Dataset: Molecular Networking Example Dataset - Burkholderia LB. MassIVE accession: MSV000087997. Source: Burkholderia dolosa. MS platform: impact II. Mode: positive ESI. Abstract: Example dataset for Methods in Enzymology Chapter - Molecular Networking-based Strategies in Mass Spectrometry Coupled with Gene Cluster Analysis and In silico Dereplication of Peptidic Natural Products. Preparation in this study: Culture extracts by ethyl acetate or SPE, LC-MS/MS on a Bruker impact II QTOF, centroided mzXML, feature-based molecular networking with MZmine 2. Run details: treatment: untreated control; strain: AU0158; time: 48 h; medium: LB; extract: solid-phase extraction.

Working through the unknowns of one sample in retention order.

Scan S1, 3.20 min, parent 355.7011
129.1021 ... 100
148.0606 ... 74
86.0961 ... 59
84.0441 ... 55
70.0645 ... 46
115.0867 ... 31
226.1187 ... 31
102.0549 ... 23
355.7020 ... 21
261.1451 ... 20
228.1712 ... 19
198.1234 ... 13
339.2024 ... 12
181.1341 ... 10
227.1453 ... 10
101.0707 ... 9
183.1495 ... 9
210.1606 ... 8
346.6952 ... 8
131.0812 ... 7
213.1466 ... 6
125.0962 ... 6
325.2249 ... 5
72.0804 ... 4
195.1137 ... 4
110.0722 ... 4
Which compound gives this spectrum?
Fragments with one fitting formula: 115.0867 C5H11N2O+, 102.0549 C4H8NO2+, 101.0707 C4H9N2O+, 86.0961 C5H12N+, 70.0645 C4H8N+. Often a marker: 86.0961 (leucine or isoleucine immonium), 70.0645 (proline immonium); isomers are possible.

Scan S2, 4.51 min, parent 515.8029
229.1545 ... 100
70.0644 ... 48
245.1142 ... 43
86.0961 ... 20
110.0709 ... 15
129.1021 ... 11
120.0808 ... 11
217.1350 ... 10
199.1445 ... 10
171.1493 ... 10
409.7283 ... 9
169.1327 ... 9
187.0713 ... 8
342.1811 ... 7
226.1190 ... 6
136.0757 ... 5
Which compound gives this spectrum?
Fragments with one fitting formula: 86.0961 C5H12N+, 70.0644 C4H8N+. Often a marker: 86.0961 (leucine or isoleucine immonium), 70.0644 (proline immonium); isomers are possible.

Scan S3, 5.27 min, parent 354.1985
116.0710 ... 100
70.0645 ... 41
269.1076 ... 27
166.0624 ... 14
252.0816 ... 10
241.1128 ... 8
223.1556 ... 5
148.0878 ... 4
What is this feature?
Fragments with one fitting formula: 116.0710 C5H10NO2+, 70.0645 C4H8N+. Often a marker: 70.0645 (proline immonium); isomers are possible.

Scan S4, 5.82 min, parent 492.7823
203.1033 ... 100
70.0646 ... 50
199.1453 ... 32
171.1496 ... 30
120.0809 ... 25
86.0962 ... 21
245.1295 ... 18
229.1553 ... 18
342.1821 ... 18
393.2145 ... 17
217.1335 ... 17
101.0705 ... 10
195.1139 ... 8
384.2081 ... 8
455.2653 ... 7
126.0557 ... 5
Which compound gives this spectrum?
Fragments with one fitting formula: 120.0809 C8H10N+, 101.0705 C4H9N2O+, 86.0962 C5H12N+, 70.0646 C4H8N+. Often a marker: 120.0809 (phenylalanine immonium), 86.0962 (leucine or isoleucine immonium), 70.0646 (proline immonium); isomers are possible.

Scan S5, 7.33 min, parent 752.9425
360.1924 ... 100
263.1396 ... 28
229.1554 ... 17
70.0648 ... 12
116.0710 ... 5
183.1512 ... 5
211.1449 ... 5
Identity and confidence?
Fragments with one fitting formula: 116.0710 C5H10NO2+, 70.0648 C4H8N+.
